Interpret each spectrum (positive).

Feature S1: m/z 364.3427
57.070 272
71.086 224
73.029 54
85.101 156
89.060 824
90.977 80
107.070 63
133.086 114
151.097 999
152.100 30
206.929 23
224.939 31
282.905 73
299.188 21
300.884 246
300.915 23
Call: [M+NH4]+ of C20H42O4; a weak lead is 2-[2-(2-tetradecoxyethoxy)ethoxy]ethanol, CCCCCCCCCCCCCCOCCOCCOCCO or something close to it. Class: Organooxygen compounds. tR 468 s.
Structure candidates for C20H42O4 [M+NH4]+, most likely first: 2-[2-(2-tetradecoxyethoxy)ethoxy]ethanol, CCCCCCCCCCCCCCOCCOCCOCCO (0.70); other (0.30)

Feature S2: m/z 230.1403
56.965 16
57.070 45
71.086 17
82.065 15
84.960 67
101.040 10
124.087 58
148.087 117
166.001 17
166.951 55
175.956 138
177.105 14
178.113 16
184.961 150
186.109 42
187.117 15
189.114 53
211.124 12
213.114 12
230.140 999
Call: Ion formula probably C12H16N5+. The call may need more than this one scan. tR 472 s.

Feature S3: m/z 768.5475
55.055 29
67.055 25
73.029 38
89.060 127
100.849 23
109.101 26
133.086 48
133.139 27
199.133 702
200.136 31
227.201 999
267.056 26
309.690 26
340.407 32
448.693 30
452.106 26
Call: Fragments: 227.201 C14H27O2+, 199.133 C11H19O3+, 133.086 C6H13O3+, 89.060 C4H9O2+. C39H78NO13+; most likely C39H74O13 as [M+NH4]+. No structure assigned. tR 475 s.

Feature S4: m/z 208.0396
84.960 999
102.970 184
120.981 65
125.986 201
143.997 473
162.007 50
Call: Likely calcium adduct ion: CaC7H10N3O2+. tR 475 s.

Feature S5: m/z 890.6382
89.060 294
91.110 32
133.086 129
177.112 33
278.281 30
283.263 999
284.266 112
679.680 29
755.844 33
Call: [M+NH4]+ of C44H88O16; probably CCCCCCCCCCCCCCCC(=O)OCCOCCOCCOCCOCCOCCOCCOCCOCCOCCOCCOCCOCCOCCO or a near isomer. tR 475 s.
Structure candidates for C44H88O16 [M+NH4]+, most likely first: CCCCCCCCCCCCCCCC(=O)OCCOCCOCCOCCOCCOCCOCCOCCOCCOCCOCCOCCOCCOCCO (0.73); other (0.27)

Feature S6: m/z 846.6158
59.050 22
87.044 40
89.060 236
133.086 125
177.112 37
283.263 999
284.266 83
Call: [M+NH4]+ of C42H84O15; a weak lead is CCCCCCCCCCCCCCCC(=O)OCCOCCOCCOCCOCCOCCOCCOCCOCCOCCOCCOCCOCCO or something close to it. Class: Fatty Acyls. tR 476 s.
Structure candidates for C42H84O15 [M+NH4]+, most likely first: CCCCCCCCCCCCCCCC(=O)OCCOCCOCCOCCOCCOCCOCCOCCOCCOCCOCCOCCOCCO (0.57); other (0.43)

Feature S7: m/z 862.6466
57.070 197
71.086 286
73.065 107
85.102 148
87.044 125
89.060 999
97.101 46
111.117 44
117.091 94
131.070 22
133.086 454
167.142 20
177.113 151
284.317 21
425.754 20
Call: [M+NH4]+ of C43H88O15; a weak lead is CCCCCCCCCCCCCCCOCCOCCOCCOCCOCCOCCOCCOCCOCCOCCOCCOCCOCCOCCO or something close to it. tR 476 s.
Structure candidates for C43H88O15 [M+NH4]+, most likely first: CCCCCCCCCCCCCCCOCCOCCOCCOCCOCCOCCOCCOCCOCCOCCOCCOCCOCCOCCO (0.54); other (0.46)

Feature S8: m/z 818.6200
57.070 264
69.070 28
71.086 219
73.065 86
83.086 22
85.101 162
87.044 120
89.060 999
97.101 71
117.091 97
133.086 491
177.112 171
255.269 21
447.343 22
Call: [M+NH4]+ of C41H84O14; a weak lead is CCCCCCCCCCCCCCCOCCOCCOCCOCCOCCOCCOCCOCCOCCOCCOCCOCCOCCO or something close to it. Class: Organooxygen compounds. tR 477 s.
Structure candidates for C41H84O14 [M+NH4]+, most likely first: CCCCCCCCCCCCCCCOCCOCCOCCOCCOCCOCCOCCOCCOCCOCCOCCOCCOCCO (0.52); other (0.48)

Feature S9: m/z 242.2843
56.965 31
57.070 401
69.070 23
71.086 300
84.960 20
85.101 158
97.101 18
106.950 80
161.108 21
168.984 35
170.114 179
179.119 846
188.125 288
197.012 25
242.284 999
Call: Fragment formulas: 71.086 C5H11+, 57.070 C4H9+. The ion is C16H36N+. tR 477 s.

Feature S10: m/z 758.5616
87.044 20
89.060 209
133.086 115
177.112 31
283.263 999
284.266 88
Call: [M+NH4]+ of C38H76O13; a weak lead is CCCCCCCCCCCCCCCC(=O)OCCOCCOCCOCCOCCOCCOCCOCCOCCOCCOCCO or something close to it. Class: Fatty Acyls. tR 478 s.
Structure candidates for C38H76O13 [M+NH4]+, most likely first: CCCCCCCCCCCCCCCC(=O)OCCOCCOCCOCCOCCOCCOCCOCCOCCOCCOCCO (0.42); other (0.58)

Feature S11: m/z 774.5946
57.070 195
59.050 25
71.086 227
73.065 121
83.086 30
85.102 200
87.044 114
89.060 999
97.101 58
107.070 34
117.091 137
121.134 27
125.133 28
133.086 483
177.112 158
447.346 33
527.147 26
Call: Fragment formulas: 133.086 C6H13O3+, 89.060 C4H9O2+. [M+NH4]+ of C39H80O13; a weak lead is CCCCCCCCCCCCCCCOCCOCCOCCOCCOCCOCCOCCOCCOCCOCCOCCOCCO or something close to it. tR 480 s.
Structure candidates for C39H80O13 [M+NH4]+, most likely first: CCCCCCCCCCCCCCCOCCOCCOCCOCCOCCOCCOCCOCCOCCOCCOCCOCCO (0.57); other (0.43)

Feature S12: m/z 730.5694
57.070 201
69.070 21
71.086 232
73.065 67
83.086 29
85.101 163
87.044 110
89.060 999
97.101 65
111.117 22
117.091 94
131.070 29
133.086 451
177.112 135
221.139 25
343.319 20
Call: [M+NH4]+ of C37H76O12; a weak lead is CCCCCCCCCCCCCCCOCCOCCOCCOCCOCCOCCOCCOCCOCCOCCOCCO or something close to it. tR 480 s.
Structure candidates for C37H76O12 [M+NH4]+, most likely first: CCCCCCCCCCCCCCCOCCOCCOCCOCCOCCOCCOCCOCCOCCOCCOCCO (0.50); other (0.50)

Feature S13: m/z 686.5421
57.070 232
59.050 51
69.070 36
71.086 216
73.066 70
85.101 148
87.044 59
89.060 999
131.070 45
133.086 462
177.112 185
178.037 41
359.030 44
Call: [M+NH4]+ of C35H72O11; a weak lead is CCCCCCCCCCCCCCCOCCOCCOCCOCCOCCOCCOCCOCCOCCOCCO or something close to it. tR 483 s.
Structure candidates for C35H72O11 [M+NH4]+, most likely first: CCCCCCCCCCCCCCCOCCOCCOCCOCCOCCOCCOCCOCCOCCOCCO (0.40); other (0.60)

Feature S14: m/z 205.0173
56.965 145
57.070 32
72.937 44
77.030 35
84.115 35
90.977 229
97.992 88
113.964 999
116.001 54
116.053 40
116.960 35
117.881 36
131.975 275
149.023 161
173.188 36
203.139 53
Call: Reads as inorganic or metal-containing ion. A better scan would help confirm this. tR 483 s.

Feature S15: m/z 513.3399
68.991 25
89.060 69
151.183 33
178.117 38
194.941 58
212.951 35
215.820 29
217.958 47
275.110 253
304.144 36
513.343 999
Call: [M+Na]+ of C26H50O8; probably CCCCCCCCCCCCCCCC(=O)OCCOCCOCCOCCOCC(=O)O or a near isomer. A better scan would help confirm this. tR 484 s.
Structure candidates for C26H50O8 [M+Na]+, most likely first: CCCCCCCCCCCCCCCC(=O)OCCOCCOCCOCCOCC(=O)O (0.71); other (0.29)

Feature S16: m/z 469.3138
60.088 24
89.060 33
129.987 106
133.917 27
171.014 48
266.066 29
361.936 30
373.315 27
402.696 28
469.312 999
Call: Ion formula probably C24H46NaO7+. A better scan would help confirm this. tR 484 s.

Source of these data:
Instrument: Q Exactive
Study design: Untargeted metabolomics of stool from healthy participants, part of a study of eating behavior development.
Method: C18 RP-UHPLC, Q Exactive, positive mode
Run type: standard
Study: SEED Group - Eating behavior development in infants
